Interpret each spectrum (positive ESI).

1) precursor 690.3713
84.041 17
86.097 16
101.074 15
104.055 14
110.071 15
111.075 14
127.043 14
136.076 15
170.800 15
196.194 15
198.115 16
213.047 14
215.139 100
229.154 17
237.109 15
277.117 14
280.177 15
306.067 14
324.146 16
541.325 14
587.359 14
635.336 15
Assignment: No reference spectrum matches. No formula scored well. Small ions: 86.097 C5H12N+. Possible markers: 86.097 (leucine or isoleucine immonium). It comes off at 277 s.

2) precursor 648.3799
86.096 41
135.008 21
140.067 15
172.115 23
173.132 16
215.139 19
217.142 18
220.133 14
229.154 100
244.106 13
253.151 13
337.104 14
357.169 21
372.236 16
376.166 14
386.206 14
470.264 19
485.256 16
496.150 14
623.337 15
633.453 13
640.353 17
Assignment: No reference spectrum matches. No formula scored well. Small ions: 173.132 C13H17+, 86.096 C5H12N+. Possible markers: 86.096 (leucine or isoleucine immonium). It comes off at 318 s.

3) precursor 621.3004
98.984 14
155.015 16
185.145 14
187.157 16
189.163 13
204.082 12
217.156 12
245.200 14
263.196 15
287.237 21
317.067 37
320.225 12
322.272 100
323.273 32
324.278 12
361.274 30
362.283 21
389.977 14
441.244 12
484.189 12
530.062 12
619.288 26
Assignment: Tentative composition C29H50O12P+. This scan alone may not settle the call. It comes off at 384 s.

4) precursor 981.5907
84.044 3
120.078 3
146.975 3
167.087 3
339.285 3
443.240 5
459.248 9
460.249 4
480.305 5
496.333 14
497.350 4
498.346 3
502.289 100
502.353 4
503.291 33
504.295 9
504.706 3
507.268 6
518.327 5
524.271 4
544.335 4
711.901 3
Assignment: Tentative composition C46H92N2NaO14P2+. Another ion of the same compound would help confirm this. It comes off at 411 s.

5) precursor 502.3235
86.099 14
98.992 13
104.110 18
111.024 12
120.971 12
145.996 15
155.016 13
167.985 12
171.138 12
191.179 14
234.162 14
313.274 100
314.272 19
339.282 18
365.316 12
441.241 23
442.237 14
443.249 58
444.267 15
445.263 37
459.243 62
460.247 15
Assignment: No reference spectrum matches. No formula scored well. Mass differences fit C3H9N to 443.249. It comes off at 419 s.

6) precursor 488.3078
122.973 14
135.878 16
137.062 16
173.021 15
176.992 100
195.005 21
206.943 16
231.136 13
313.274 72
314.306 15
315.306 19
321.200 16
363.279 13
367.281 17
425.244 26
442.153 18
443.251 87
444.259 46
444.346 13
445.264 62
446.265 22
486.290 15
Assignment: A weak lead: LPE O-18:1, C23H48NO6P, [M+Na]+. This scan alone may not settle the call. It comes off at 422 s.
Annotated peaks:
176.992 C3H7NaO5P+
313.274 C19H37O3+
314.306 C19H40NO2+
443.251 C21H41NaO6P+

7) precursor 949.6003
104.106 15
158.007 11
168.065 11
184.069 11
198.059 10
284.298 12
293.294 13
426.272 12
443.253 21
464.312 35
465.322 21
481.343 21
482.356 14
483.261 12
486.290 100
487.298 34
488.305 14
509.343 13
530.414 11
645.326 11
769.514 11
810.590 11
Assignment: Tentative composition C46H92N2NaO12P2+. Another ion of the same compound would help confirm this. It comes off at 422 s.
Annotated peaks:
104.106 C5H14NO+
158.007 C5H4NO5+
168.065 C8H10NO3+

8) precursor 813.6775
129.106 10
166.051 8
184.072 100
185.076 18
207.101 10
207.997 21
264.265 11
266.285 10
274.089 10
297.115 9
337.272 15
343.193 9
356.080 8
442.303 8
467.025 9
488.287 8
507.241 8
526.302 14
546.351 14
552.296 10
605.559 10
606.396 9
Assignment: A weak lead: SM 42:2;O2, C47H93N2O6P, [M+H]+. This scan alone may not settle the call. It comes off at 449 s.
Annotated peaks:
166.051 C8H8NO3+
184.072 C5H15NO4P+
207.101 C12H15O3+
266.285 C18H36N+

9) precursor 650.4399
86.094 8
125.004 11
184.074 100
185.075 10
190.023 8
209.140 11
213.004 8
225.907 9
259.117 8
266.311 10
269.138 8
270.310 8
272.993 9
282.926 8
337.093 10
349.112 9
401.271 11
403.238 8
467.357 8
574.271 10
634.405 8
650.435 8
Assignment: C33H65NO9P+; most likely C33H64NO9P as [M+H]+. No structure assigned. Likely class: Glycerophospholipids. It comes off at 472 s.
Annotated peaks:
209.140 C12H19NO2+•
259.117 C12H19O6+
269.138 C14H21O5+
634.405 C32H61NO9P+
650.435 C33H65NO9P+ precursor

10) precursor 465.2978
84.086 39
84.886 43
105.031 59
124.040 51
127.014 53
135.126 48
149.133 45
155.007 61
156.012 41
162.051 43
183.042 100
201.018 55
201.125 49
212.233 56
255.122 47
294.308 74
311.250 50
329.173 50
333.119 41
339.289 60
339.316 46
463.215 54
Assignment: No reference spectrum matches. No formula scored well. Small ions: 149.133 C11H17+, 124.040 C6H6NO2+. It comes off at 490 s.

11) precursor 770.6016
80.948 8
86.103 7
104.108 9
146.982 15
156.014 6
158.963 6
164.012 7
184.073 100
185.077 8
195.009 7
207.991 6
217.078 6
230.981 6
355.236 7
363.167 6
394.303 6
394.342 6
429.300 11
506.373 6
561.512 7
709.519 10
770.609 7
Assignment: C44H85NO7P+; most likely C44H84NO7P as [M+H]+. No structure assigned. Likely class: Glycerophospholipids. It comes off at 509 s.
Annotated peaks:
104.108 C5H14NO+
164.012 C4H7NO4P+
184.073 C5H15NO4P+
394.342 C21H49NO3P+
770.609 C44H85NO7P+ precursor

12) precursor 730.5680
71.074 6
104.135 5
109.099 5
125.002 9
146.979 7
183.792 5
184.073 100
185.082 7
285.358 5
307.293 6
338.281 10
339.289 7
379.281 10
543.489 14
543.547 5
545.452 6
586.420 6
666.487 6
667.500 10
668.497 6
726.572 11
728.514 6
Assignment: Tentative composition C41H81NO7P+. It comes off at 519 s.
Annotated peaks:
184.073 C5H15NO4P+
185.082 C9H13O4+
338.281 C17H41NO3P+
339.289 C21H39O3+
543.489 C33H68O3P+
543.547 C38H71O+
586.420 C32H61NO6P+
668.497 C38H71NO6P+

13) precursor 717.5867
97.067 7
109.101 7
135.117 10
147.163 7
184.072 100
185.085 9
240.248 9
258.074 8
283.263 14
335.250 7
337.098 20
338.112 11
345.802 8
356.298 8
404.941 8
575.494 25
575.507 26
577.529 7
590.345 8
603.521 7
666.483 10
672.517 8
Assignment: Tentative composition C40H82N2O6P+. It comes off at 522 s.
Annotated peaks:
109.101 C8H13+
135.117 C10H15+
184.072 C5H15NO4P+
283.263 C18H35O2+
603.521 C34H72N2O4P+

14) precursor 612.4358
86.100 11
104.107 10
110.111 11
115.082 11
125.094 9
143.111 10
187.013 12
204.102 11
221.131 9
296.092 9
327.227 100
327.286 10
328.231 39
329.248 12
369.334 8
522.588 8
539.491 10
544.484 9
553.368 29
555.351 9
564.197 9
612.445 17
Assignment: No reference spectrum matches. No formula scored well. Small ions: 104.107 C5H14NO+. It comes off at 543 s.

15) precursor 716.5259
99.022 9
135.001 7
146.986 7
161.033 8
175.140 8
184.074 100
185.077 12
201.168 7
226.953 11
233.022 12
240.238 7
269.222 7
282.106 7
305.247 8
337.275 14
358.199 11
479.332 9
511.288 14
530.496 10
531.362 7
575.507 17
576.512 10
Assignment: The ion is C39H75NO8P+. This scan alone may not settle the call. It comes off at 563 s.
Annotated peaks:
184.074 C5H15NO4P+
305.247 C20H33O2+
337.275 C21H37O3+
575.507 C37H67O4+
576.512 C33H71NO4P+

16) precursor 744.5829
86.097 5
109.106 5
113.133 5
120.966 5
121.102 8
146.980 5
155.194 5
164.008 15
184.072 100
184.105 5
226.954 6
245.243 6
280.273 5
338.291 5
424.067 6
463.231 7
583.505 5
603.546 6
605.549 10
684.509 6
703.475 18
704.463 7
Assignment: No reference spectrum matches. No formula scored well. Small ions: 121.102 C9H13+, 113.133 C8H17+. It comes off at 595 s.

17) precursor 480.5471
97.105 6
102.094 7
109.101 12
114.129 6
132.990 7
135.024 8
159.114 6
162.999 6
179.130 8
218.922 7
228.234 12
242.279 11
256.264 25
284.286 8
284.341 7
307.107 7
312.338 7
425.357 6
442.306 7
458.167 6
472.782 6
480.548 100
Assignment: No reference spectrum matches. No formula scored well. Small ions: 114.129 C7H16N+, 109.101 C8H13+. It comes off at 609 s.

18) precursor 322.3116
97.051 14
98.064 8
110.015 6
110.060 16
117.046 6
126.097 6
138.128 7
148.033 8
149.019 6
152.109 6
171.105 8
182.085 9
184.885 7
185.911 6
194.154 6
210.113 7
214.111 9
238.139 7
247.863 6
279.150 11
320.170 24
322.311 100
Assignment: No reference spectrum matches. No formula scored well. Small ions: 138.128 C9H16N+, 110.060 C6H8NO+. It comes off at 657 s.

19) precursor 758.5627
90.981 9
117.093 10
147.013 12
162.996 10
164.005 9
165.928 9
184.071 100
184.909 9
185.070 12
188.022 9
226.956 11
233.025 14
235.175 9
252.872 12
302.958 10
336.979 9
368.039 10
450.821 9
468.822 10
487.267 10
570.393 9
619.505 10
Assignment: Tentative composition C42H81NO8P+. This scan alone may not settle the call. It comes off at 676 s.

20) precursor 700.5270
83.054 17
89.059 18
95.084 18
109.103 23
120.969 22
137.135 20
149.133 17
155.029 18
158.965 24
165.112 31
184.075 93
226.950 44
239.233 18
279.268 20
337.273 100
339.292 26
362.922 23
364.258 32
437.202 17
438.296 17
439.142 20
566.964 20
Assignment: Tentative composition C39H75NO7P+. It comes off at 790 s.

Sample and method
Source: Homo sapiens
MS platform: maXis
Method: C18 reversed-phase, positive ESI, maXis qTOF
Material: sputum
Study: Cross Sectional CF Sputum Samples
